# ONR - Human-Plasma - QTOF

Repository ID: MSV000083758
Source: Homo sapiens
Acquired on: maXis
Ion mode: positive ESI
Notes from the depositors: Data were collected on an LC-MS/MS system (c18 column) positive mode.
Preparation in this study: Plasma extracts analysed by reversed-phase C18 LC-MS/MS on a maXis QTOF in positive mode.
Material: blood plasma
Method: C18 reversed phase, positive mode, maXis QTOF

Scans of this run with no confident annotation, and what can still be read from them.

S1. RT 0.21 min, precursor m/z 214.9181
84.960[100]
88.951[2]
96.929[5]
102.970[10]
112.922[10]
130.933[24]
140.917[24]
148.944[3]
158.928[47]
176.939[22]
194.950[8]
Reads as inorganic or metal-containing ion.

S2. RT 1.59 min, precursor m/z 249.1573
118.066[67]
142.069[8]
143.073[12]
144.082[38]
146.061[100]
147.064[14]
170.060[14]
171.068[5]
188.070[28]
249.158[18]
Not annotated.

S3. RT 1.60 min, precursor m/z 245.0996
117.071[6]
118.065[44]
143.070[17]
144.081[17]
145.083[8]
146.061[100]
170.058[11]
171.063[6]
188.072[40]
By mass alone: 118.065 C8H8N+, 117.071 C9H9+.

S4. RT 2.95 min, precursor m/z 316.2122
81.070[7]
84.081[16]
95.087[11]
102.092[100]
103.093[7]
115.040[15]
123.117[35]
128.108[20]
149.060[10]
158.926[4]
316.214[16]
Assigned ions: 128.108 C7H14NO+, 123.117 C9H15+, 102.092 C5H12NO+, 84.081 C5H10N+. C16H30NO5+; most likely C16H29NO5 as [M+H]+. No structure assigned.
Possible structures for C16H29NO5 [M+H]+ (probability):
  COC(=O)CCC(=O)OCCN1C(C)(C)CC(O)CC1(C)C: 11%
  CC1(C)CC(OC(=O)CCCC(=O)O)CC(C)(C)N1CCO (in silico): 3%
  COC(=O)CCC(=O)OC1CC(C)(C)N(CCO)C(C)(C)C1 (in silico): 3%
  other: 83%

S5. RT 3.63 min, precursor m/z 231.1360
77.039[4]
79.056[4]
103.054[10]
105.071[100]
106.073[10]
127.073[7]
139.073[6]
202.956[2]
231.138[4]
C11H15N6+; most likely C11H14N6 as [M+H]+. No structure assigned.
Possible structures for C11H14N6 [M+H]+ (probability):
  2-N-[(2-methylphenyl)methyl]-1,3,5-triazine-2,4,6-triamine, Cc1ccccc1CNc1nc(N)nc(N)n1: 50%
  2-N-[(4-methylphenyl)methyl]-1,3,5-triazine-2,4,6-triamine, Cc1ccc(CNc2nc(N)nc(N)n2)cc1: 4%
  other: 46%

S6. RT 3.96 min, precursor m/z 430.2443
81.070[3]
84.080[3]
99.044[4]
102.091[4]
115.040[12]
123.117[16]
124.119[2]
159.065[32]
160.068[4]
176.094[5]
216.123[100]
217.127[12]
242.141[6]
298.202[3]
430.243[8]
Fragment formulas: 216.123 C10H18NO4+, 159.065 C7H11O4+. [M+H]+ of C21H35NO8, probably COC(=O)CCC(=O)OCCN1C(C)(C)CC(OC(=O)CCC(=O)OC)CC1(C)C.
Possible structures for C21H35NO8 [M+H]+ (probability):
  COC(=O)CCC(=O)OCCN1C(C)(C)CC(OC(=O)CCC(=O)OC)CC1(C)C: 78%
  other: 22%

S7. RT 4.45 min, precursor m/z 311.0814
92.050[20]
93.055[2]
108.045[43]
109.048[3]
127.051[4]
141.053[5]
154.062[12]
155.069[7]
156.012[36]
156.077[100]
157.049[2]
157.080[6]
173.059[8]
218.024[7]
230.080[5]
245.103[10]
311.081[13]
Main product ions: 156.077 C6H10N3O2+, 156.012 C6H6NO2S+, 108.045 C6H6NO+, 92.050 C6H6N+. [M+H]+ of C12H14N4O4S, probably Sulfadimethoxine, COc1cc(NS(=O)(=O)c2ccc(N)cc2)nc(OC)n1. Class: Benzene and substituted derivatives.
Possible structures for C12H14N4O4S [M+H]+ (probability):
  Sulfadimethoxine, COc1cc(NS(=O)(=O)c2ccc(N)cc2)nc(OC)n1: 79%
  sulphamoprine, COc1cc(OC)nc(NS(=O)(=O)c2ccc(N)cc2)n1: 9%
  Sulfadoxine, COc1ncnc(NS(=O)(=O)c2ccc(N)cc2)c1OC: 5%
  other: 7%

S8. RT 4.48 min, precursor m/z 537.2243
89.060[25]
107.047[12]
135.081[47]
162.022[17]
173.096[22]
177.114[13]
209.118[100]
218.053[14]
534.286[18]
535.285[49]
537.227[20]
Tentative composition C26H37N2O8S+. This scan alone may not settle the call.

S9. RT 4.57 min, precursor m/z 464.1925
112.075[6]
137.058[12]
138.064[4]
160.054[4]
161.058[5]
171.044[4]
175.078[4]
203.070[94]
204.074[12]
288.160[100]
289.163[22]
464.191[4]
C23H30NO9+; most likely C23H29NO9 as [M+H]+. No structure assigned. Class: Organooxygen compounds. This scan alone may not settle the call.
Possible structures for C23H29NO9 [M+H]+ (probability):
  COc1cc(C=CC=CC(=O)N2CCCCC2)ccc1OC1OC(C(=O)O)C(O)C(O)C1O (in silico): 18%
  other: 82%

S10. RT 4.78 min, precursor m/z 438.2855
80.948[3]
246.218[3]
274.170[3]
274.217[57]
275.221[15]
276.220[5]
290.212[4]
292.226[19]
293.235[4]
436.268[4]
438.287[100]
Fragment formulas: 290.212 C18H28NO2+, 274.217 C18H28NO+. Tentative composition C24H40NO6+.

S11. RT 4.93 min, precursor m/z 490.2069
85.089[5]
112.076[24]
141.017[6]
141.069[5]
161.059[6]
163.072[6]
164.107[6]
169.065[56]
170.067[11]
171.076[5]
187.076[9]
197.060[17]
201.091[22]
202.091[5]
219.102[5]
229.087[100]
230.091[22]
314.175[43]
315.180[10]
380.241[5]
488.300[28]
Assigned ions: 314.175 C19H24NO3+, 229.087 C14H13O3+, 169.065 C12H9O+. C25H32NO9+; most likely C25H31NO9 as [M+H]+. No structure assigned.
Possible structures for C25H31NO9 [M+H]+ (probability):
  COc1cc(C=CC=CC=CC(=O)N2CCCCC2)ccc1OC1OC(C(=O)O)C(O)C(O)C1O (in silico): 15%
  other: 85%

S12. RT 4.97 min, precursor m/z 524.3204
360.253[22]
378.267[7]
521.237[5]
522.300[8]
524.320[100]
Assigned ions: 378.267 C22H36NO4+, 360.253 C22H34NO3+. C28H46NO8+; most likely C28H45NO8 as [M+H]+. No structure assigned.

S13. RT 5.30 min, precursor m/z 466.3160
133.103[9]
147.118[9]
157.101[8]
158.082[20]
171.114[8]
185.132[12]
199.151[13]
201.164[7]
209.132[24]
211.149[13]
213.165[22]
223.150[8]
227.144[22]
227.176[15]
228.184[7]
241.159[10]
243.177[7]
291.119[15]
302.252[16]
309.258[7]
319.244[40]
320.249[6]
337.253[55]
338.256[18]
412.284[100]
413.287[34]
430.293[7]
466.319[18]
Assigned ions: 412.284 C26H38NO3+, 337.253 C24H33O+, 319.244 C24H31+, 227.144 C16H19O+, 213.165 C16H21+, 158.082 C7H12NO3+. [M+H]+ of C26H43NO6, probably glycocholic acid, CC(CCC(=O)NCC(=O)O)C1CCC2C3C(O)CC4CC(O)CCC4(C)C3CC(O)C12C. Class: Steroids and steroid derivatives.
Possible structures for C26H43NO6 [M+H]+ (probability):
  glycocholic acid, CC(CCC(=O)NCC(=O)O)C1CCC2C3C(O)CC4CC(O)CCC4(C)C3CC(O)C12C: 86%
  other: 14%

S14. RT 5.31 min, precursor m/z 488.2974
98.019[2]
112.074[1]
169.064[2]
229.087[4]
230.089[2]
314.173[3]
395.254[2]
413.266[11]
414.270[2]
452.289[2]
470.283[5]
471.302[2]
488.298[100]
Main product ions: 314.173 C17H25NNaO3+, 229.087 C14H13O3+, 112.074 C4H11NNaO+. Tentative composition C26H43NNaO6+.

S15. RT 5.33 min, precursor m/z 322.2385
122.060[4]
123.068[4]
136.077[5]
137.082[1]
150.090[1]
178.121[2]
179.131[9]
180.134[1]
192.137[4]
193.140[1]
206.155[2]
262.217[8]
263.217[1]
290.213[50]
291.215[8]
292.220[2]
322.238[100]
Peaks explained: 290.213 C18H28NO2+, 262.217 C17H28NO+. [M+H]+ of C19H31NO3; a weak lead is methyl 12-(5-hydroxy-6-methyl-2-pyridinyl)dodecanoate, COC(=O)CCCCCCCCCCCc1ccc(O)c(C)n1 or something close to it.
Possible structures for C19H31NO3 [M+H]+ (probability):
  methyl 12-(5-hydroxy-6-methyl-2-pyridinyl)dodecanoate, COC(=O)CCCCCCCCCCCc1ccc(O)c(C)n1: 27%
  other: 73%

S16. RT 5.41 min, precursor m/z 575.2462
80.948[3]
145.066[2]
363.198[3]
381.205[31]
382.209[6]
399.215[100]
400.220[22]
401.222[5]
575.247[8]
Main product ions: 399.215 C22H32NaO5+, 381.205 C22H30NaO4+. C28H40NaO11+; most likely C28H40O11 as [M+Na]+. No structure assigned.

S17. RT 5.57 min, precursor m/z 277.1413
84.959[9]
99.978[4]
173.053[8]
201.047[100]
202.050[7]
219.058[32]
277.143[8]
Ion formula C14H22NaO4+; adduct and structure open. This ion alone may not settle the call. Much of the strong signal is not assigned to this ion.

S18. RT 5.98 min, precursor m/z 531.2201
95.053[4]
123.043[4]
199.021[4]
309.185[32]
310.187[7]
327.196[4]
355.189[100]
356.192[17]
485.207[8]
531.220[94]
Peaks explained: 355.189 C20H28NaO4+, 123.043 C5H8NaO2+. C26H36NaO10+; most likely C26H36O10 as [M+Na]+. No structure assigned.

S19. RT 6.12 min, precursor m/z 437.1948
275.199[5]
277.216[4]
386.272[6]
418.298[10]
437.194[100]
Tentative composition C24H30NaO6+.
